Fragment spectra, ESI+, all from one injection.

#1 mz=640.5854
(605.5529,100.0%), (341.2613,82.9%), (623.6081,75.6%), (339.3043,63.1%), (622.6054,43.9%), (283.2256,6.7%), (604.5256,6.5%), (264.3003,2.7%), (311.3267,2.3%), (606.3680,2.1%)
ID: The ion is C39H78NO5+. Some main peaks are unassigned, so the spectrum may be mixed. Observed at 24.3 min.

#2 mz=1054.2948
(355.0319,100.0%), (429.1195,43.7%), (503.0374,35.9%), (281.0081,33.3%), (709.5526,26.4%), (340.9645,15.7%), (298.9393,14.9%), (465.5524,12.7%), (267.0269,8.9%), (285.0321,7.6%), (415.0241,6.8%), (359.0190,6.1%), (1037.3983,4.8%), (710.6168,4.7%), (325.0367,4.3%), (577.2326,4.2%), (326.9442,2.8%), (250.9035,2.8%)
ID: Likely siloxane background ion. A better scan would help confirm this. Estimated probability 0.93. Observed at 25.1 min.

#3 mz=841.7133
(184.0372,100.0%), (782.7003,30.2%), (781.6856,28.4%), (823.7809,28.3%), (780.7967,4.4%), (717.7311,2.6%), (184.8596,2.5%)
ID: Ion C49H98N2O6P+, likely [M+H]+ of C49H97N2O6P; structure open. Likely class: Sphingolipids. Estimated probability 0.83. Observed at 24.4 min.
Peak formulas, by exact mass: m/z 184.0372 C4H11NO5P+ | m/z 781.6856 C48H94O5P+

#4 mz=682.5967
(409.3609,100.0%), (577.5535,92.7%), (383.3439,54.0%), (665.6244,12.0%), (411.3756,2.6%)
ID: The ion is C41H80NO6+. A better scan would help confirm this. Some main peaks are unassigned, so the spectrum may be mixed. Observed at 24.7 min.

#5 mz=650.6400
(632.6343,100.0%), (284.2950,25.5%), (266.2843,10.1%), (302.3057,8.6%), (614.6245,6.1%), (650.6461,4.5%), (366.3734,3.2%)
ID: Tentatively the lipid Cer 42:1;O2 (C42H83NO3, [M+H]+). Estimated probability 0.67. Observed at 24.7 min.
Peak formulas, by exact mass: m/z 266.2843 C18H36N+ | m/z 284.2950 C18H38NO+ | m/z 302.3057 C18H40NO2+ | m/z 614.6245 C42H80NO+ | m/z 632.6343 C42H82NO2+ | m/z 650.6461 C42H84NO3+ (precursor)

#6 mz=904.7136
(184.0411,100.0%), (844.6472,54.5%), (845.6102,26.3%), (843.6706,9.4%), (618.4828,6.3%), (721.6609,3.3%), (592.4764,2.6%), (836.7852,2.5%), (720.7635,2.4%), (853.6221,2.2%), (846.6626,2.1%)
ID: Tentative composition C54H99NO7P+. A better scan would help confirm this. Observed at 24.1 min.

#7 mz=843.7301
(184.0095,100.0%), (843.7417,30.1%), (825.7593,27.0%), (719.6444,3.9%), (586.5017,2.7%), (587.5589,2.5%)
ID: Tentative composition C49H100N2O6P+. A better scan would help confirm this. Some main peaks are unassigned, so the spectrum may be mixed. Observed at 25.2 min.

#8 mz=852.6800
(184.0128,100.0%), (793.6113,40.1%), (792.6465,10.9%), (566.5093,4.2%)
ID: Tentative composition C50H95NO7P+. A better scan would help confirm this. Estimated probability 0.66. Observed at 24.2 min.
Peak formulas, by exact mass: m/z 793.6113 C47H86O7P+

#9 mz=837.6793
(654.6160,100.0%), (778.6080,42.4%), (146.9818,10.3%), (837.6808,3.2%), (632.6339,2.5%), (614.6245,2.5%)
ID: Likely the lipid SM 42:1;O2 (C47H95N2O6P, [M+Na]+). Estimated probability 0.83. Observed at 24.3 min.
Peak formulas, by exact mass: m/z 146.9818 C2H5NaO4P+ | m/z 778.6080 C44H86NNaO6P+ | m/z 837.6808 C47H95N2NaO6P+ (precursor)

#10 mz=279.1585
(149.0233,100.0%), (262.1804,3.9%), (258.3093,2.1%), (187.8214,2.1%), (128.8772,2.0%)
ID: Ion C16H23O4+, likely [M+H]+ of C16H22O4; structure open. Likely class: Benzene and substituted derivatives. Estimated probability 0.89. Observed at 24.7 min.
Structure candidates for C16H22O4 [M+H]+, most likely first: Diisobutyl phthalate, CC(C)COC(=O)c1ccccc1C(=O)OCC(C)C, p=0.29 | Dibutyl phthalate, CCCCOC(=O)c1ccccc1C(=O)OCCCC, p=0.07 | Octyl hydrogen phthalate, CCCCCCCCOC(=O)c1ccccc1C(=O)O, p=0.06 | MEHP, CCCCC(CC)COC(=O)c1ccccc1C(=O)O, p=0.05 | other, p=0.53
Peak formulas, by exact mass: m/z 149.0233 C8H5O3+

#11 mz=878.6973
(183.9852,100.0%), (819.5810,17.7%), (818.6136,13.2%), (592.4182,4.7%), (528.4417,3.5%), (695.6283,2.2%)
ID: Tentative composition C52H97NO7P+. A better scan would help confirm this. Some main peaks are unassigned, so the spectrum may be mixed. Observed at 24.2 min.

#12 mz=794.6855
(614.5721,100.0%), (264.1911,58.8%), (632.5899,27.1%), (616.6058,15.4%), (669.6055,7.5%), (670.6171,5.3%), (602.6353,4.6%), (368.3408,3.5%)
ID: Ion C48H92NO7+, likely [M+H-H2O]+ of C48H93NO8; structure open. Likely class: Sphingolipids. A better scan would help confirm this. Estimated probability 0.92. Observed at 24.5 min.
Peak formulas, by exact mass: m/z 614.5721 C37H76NO5+ | m/z 632.5899 C45H76O+•

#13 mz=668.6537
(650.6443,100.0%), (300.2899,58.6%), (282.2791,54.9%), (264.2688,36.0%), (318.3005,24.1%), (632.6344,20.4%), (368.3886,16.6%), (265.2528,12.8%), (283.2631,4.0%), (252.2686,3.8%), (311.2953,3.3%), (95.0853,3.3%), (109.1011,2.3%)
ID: Likely the lipid Cer 42:0;O3 (C42H85NO4, [M+H]+). Estimated probability 0.74. Observed at 24.8 min.
Peak formulas, by exact mass: m/z 264.2688 C18H34N+ | m/z 265.2528 C18H33O+ | m/z 282.2791 C18H36NO+ | m/z 283.2631 C18H35O2+ | m/z 300.2899 C18H38NO2+ | m/z 318.3005 C18H40NO3+ | m/z 368.3886 C24H50NO+ | m/z 632.6344 C42H82NO2+ | m/z 650.6443 C42H84NO3+

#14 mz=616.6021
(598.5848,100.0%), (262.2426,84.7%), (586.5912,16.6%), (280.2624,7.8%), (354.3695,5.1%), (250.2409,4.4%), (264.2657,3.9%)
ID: The ion is C41H78NO2+. A better scan would help confirm this. Observed at 24.2 min.

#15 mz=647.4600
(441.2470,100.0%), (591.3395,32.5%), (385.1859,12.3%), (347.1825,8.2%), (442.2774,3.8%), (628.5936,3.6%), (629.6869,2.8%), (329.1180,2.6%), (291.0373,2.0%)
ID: Tentative composition C42H64O3P+. A better scan would help confirm this. Some main peaks are unassigned, so the spectrum may be mixed. Observed at 24.7 min.

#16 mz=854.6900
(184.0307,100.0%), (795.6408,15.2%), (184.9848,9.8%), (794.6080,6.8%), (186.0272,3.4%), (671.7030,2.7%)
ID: Tentatively the lipid PC O-42:4 (C50H94NO7P, [M+H]+). The selected precursor is its M+2 isotope peak. Estimated probability 0.51. Observed at 24.1 min.

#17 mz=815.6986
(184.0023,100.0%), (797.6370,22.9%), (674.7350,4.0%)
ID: Tentative composition C47H96N2O6P+. A better scan would help confirm this. Observed at 25.0 min.

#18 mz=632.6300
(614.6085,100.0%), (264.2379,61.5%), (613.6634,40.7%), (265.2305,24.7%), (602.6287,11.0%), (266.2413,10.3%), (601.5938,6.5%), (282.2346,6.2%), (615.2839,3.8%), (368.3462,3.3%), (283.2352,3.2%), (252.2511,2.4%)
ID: The ion is C42H82NO2+. A better scan would help confirm this. Some main peaks are unassigned, so the spectrum may be mixed. Observed at 24.5 min.

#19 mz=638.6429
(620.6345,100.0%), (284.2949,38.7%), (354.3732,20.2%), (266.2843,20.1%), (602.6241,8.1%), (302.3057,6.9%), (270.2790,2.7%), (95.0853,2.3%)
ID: Likely the lipid Cer 41:0;O2 (C41H83NO3, [M+H]+). Estimated probability 0.82. Observed at 25.2 min.
Peak formulas, by exact mass: m/z 266.2843 C18H36N+ | m/z 284.2949 C18H38NO+ | m/z 302.3057 C18H40NO2+ | m/z 354.3732 C23H48NO+ | m/z 602.6241 C41H80NO+ | m/z 620.6345 C41H82NO2+

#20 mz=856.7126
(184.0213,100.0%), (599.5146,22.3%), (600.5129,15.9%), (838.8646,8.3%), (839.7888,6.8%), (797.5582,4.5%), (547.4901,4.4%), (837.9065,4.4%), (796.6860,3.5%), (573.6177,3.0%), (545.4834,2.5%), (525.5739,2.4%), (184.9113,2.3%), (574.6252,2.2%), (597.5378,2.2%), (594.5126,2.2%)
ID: Tentative composition C50H99NO7P+. A better scan would help confirm this. Some main peaks are unassigned, so the spectrum may be mixed. Observed at 25.1 min.

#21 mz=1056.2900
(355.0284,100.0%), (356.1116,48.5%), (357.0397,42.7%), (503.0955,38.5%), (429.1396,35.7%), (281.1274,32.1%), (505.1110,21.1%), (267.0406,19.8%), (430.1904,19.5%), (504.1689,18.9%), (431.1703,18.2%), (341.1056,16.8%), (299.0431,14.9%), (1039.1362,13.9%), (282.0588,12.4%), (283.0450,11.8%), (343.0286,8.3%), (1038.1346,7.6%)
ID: Likely siloxane background ion. A better scan would help confirm this. Estimated probability 0.93. Observed at 25.1 min.

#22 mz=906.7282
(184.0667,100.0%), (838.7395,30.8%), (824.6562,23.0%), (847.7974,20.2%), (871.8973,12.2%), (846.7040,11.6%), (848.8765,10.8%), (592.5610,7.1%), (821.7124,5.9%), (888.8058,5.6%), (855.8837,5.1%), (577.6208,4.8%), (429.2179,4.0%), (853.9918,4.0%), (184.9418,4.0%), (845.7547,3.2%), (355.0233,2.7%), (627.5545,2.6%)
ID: Tentative composition C54H101NO7P+. A better scan would help confirm this. Observed at 24.6 min.

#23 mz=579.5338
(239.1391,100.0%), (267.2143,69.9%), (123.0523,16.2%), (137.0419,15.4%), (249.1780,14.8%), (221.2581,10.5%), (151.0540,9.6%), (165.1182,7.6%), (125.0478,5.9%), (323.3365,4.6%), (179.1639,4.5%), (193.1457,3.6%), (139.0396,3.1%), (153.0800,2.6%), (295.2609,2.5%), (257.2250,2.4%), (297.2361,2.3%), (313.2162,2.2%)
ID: The ion is C37H71O4+. A better scan would help confirm this. Observed at 24.2 min.

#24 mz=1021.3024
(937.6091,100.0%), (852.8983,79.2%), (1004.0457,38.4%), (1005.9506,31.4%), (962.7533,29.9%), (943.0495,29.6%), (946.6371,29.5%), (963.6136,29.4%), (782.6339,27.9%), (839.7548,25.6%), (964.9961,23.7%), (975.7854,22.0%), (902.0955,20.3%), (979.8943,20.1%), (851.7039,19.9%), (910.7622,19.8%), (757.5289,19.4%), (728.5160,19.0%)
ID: Tentative composition C47H54N2NaO22+. Another ion of the same compound would help confirm this. Some main peaks are unassigned, so the spectrum may be mixed. Observed at 24.7 min.

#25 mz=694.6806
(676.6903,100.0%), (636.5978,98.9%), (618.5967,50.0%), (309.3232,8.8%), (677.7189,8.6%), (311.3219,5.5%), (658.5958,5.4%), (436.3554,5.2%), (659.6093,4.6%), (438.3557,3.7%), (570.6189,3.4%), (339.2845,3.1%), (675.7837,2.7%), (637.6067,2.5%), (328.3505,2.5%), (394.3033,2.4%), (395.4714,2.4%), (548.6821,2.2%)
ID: Likely inorganic or metal-containing ion. Estimated probability 0.65. Observed at 24.9 min.

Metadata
Acquired on: LTQ Velos ETD
Sample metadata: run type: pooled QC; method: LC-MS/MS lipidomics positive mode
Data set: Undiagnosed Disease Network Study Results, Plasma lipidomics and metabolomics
